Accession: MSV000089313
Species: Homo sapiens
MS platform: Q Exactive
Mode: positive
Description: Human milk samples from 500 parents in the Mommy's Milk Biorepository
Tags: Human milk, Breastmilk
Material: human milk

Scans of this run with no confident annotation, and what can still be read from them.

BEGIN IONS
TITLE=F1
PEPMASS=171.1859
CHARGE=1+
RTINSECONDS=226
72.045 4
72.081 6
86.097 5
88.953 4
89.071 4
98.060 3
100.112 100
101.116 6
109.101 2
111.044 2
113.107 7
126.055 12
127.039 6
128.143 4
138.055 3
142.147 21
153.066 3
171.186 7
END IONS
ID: C10H23N2+; most likely C10H22N2 as [M+H]+. No structure assigned.

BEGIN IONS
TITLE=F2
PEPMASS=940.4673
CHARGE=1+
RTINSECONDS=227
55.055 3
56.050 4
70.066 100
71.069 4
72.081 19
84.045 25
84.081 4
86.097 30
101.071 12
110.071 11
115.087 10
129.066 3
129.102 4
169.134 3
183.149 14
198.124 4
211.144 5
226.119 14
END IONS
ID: Small ions: 101.071 C4H9N2O+, 86.097 C5H12N+, 84.045 C4H6NO+, 72.081 C4H10N+, 70.066 C4H8N+. Possible markers: 86.097 (leucine or isoleucine immonium), 84.045 (glutamate or glutamine fragment), 70.066 (proline immonium).

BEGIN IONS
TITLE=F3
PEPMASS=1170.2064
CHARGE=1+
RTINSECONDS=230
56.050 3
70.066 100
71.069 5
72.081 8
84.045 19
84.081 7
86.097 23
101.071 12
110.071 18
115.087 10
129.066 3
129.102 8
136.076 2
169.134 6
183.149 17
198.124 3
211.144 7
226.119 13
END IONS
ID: Small ions: 110.071 C5H8N3+, 101.071 C4H9N2O+, 86.097 C5H12N+, 84.045 C4H6NO+, 70.066 C4H8N+. Possible markers: 110.071 (histidine immonium), 86.097 (leucine or isoleucine immonium), 84.045 (glutamate or glutamine fragment).

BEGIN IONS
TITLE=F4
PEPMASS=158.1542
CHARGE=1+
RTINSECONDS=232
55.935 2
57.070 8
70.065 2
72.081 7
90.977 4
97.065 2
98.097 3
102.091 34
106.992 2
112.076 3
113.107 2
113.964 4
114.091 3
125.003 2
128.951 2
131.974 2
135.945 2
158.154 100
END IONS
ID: Losses from the precursor: C4H8 to 102.091. C9H20NO+; most likely C9H19NO as [M+H]+. No structure assigned.
Structure candidates for C9H19NO [M+H]+, most likely first: N-(2-methylpropyl)pentanamide, CCCCC(=O)NCC(C)C 11%; 3-methyl-N-(2-methylpropyl)butanamide, CC(C)CNC(=O)CC(C)C 8%; N,N-dibutylformamide, CCCCN(C=O)CCCC 4%; none of these 77%

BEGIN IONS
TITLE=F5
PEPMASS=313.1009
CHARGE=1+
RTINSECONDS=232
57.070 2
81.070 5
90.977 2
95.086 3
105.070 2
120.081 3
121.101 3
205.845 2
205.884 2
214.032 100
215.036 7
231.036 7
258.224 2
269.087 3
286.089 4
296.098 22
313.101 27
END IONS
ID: Tentative composition C17H17N2O2S+.

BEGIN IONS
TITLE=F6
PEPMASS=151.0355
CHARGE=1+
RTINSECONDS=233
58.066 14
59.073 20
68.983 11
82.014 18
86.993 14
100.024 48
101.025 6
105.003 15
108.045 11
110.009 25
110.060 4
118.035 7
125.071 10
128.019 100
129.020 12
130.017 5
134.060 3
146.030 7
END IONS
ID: Reads as magnesium adduct ion (MgC5H7N2O2+). This scan alone may not settle the call.

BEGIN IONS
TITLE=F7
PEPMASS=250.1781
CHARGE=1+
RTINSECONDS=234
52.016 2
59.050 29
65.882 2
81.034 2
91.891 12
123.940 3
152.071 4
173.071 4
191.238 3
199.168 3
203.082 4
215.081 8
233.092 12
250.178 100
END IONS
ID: Composition C13H25NNaO2+; not identified further. This ion alone may not settle the call.

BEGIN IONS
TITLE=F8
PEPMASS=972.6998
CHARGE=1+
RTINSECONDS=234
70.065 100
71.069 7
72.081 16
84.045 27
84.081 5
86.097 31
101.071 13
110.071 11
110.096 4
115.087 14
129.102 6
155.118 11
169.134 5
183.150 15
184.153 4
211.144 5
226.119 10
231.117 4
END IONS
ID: Small ions: 115.087 C5H11N2O+, 86.097 C5H12N+, 84.045 C4H6NO+, 72.081 C4H10N+, 70.065 C4H8N+. Possible markers: 86.097 (leucine or isoleucine immonium), 84.045 (glutamate or glutamine fragment), 70.065 (proline immonium).

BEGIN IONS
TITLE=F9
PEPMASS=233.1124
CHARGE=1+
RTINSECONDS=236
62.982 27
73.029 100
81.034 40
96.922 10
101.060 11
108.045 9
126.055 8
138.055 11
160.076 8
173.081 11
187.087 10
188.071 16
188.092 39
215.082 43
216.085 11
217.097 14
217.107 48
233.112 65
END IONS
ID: Losses from the precursor: CH3NO to 188.092. Small ions: 173.081 C8H13O4+, 126.055 C6H8NO2+, 101.060 C5H9O2+, 81.034 C5H5O+, 73.029 C3H5O2+.

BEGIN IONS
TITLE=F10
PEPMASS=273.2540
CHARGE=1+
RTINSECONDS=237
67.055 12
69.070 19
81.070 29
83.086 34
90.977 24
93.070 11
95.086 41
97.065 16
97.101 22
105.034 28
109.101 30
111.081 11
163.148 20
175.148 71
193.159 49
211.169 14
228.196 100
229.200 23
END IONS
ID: Losses from the precursor: C2H7N to 228.196. Small ions: 109.101 C8H13+, 97.101 C7H13+, 95.086 C7H11+, 83.086 C6H11+, 81.070 C6H9+. Ranked ion formulas (unconfirmed): C15H33N2O2+, score 0.20.

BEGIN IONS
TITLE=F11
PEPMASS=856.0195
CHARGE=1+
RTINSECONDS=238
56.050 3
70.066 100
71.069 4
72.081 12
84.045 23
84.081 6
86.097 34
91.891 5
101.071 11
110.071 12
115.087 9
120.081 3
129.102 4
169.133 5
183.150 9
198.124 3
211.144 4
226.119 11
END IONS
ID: Small ions: 110.071 C5H8N3+, 86.097 C5H12N+, 84.045 C4H6NO+, 72.081 C4H10N+, 70.066 C4H8N+. Possible markers: 86.097 (leucine or isoleucine immonium), 84.045 (glutamate or glutamine fragment), 70.066 (proline immonium).

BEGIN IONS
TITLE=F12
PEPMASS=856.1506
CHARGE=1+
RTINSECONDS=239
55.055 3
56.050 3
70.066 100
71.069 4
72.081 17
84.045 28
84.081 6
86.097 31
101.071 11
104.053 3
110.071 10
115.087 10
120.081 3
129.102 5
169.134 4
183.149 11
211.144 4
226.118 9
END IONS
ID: Small ions: 101.071 C4H9N2O+, 86.097 C5H12N+, 84.045 C4H6NO+, 72.081 C4H10N+, 70.066 C4H8N+. Possible markers: 86.097 (leucine or isoleucine immonium), 84.045 (glutamate or glutamine fragment), 70.066 (proline immonium).

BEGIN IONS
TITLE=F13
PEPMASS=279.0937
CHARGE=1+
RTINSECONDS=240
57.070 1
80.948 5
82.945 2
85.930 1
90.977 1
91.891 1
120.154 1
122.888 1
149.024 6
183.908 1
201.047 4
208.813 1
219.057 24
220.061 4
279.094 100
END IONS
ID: Losses from the precursor: C6H6 to 201.047. Tentative composition C18H16OP+.

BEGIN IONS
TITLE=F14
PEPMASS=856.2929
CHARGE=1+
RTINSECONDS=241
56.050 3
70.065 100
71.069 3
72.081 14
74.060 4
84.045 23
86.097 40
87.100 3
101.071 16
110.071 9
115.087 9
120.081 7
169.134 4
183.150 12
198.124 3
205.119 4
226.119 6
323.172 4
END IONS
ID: Small ions: 101.071 C4H9N2O+, 86.097 C5H12N+, 84.045 C4H6NO+, 72.081 C4H10N+, 70.065 C4H8N+. Possible markers: 86.097 (leucine or isoleucine immonium), 84.045 (glutamate or glutamine fragment), 70.065 (proline immonium).

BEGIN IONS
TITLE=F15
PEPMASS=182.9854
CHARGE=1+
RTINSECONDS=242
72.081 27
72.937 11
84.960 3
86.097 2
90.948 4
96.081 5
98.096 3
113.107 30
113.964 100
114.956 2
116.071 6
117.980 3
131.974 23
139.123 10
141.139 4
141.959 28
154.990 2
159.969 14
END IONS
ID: Reads as inorganic or metal-containing ion.

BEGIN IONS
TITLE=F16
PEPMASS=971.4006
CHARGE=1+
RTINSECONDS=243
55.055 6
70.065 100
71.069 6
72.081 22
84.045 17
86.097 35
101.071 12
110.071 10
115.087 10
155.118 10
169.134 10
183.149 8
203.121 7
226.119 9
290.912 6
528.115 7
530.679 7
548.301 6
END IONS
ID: Small ions: 101.071 C4H9N2O+, 86.097 C5H12N+, 84.045 C4H6NO+, 72.081 C4H10N+, 70.065 C4H8N+. Possible markers: 86.097 (leucine or isoleucine immonium), 84.045 (glutamate or glutamine fragment), 70.065 (proline immonium).

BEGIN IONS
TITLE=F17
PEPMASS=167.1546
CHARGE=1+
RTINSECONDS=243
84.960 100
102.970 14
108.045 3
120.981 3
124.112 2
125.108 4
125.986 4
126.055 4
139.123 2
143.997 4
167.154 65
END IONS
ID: Tentative composition C10H19N2+. This ion alone may not settle the call. Much of the strong signal is not assigned to this ion.

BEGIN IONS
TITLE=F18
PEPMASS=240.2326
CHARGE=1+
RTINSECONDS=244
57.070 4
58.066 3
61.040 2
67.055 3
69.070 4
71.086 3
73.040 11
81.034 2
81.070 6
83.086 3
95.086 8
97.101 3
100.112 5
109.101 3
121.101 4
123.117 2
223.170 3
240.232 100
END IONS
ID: Tentative composition C15H30NO+.

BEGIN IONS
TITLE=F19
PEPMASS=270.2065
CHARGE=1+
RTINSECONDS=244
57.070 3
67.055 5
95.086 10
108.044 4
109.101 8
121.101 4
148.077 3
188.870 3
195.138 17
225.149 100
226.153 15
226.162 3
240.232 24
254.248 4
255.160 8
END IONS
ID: Losses from the precursor: C2H7N to 225.149. Tentative composition C15H28NO3+.

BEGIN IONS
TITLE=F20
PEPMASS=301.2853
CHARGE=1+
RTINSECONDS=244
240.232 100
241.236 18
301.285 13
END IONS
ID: [M+H]+ of C17H36N2O2; probably lauramidopropyl dimethylamine oxide, CCCCCCCCCCCC(=O)NCCC[N+](C)(C)[O-] or a near isomer. Likely class: Fatty Acyls.
Structure candidates for C17H36N2O2 [M+H]+, most likely first: lauramidopropyl dimethylamine oxide, CCCCCCCCCCCC(=O)NCCC[N+](C)(C)[O-] 76%; none of these 24%

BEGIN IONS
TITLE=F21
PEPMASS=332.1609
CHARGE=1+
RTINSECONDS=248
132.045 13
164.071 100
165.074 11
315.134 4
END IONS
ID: [M+NH4]+ of C17H18N2O4, probably COC(=O)Nc1ccc(Cc2ccc(NC(=O)OC)cc2)cc1. Likely class: Benzene and substituted derivatives.
Structure candidates for C17H18N2O4 [M+NH4]+, most likely first: COC(=O)Nc1ccc(Cc2ccc(NC(=O)OC)cc2)cc1 80%; none of these 20%

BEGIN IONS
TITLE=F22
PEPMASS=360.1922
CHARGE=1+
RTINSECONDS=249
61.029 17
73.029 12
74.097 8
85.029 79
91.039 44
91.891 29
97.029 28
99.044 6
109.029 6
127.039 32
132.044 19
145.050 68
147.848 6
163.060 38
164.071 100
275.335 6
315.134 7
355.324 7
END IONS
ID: Small ions: 145.050 C6H9O4+, 127.039 C6H7O3+, 97.029 C5H5O2+, 91.039 C3H7O3+, 85.029 C4H5O2+. Ranked ion formulas (unconfirmed): C19H26N3O4+, score 0.62. Top candidate: [M+H]+ of C19H25N3O4.

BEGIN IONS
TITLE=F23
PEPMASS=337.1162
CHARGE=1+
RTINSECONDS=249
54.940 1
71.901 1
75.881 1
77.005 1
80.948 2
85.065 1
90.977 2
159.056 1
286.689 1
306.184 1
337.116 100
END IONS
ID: Tentative composition C17H18N2NaO4+. This ion alone may not settle the call.

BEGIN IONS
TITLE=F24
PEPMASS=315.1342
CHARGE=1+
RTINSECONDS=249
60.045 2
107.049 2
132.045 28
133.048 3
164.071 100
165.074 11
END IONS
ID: [M+H]+ of C17H18N2O4, probably COC(=O)Nc1ccc(Cc2ccc(NC(=O)OC)cc2)cc1. Likely class: Benzene and substituted derivatives.
Structure candidates for C17H18N2O4 [M+H]+, most likely first: COC(=O)Nc1ccc(Cc2ccc(NC(=O)OC)cc2)cc1 74%; none of these 26%

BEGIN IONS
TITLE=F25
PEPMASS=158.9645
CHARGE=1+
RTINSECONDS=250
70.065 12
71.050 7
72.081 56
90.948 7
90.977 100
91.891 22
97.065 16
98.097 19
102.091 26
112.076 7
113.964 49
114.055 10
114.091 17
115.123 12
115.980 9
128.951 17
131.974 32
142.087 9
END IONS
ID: Reads as inorganic or metal-containing ion. This scan alone may not settle the call.
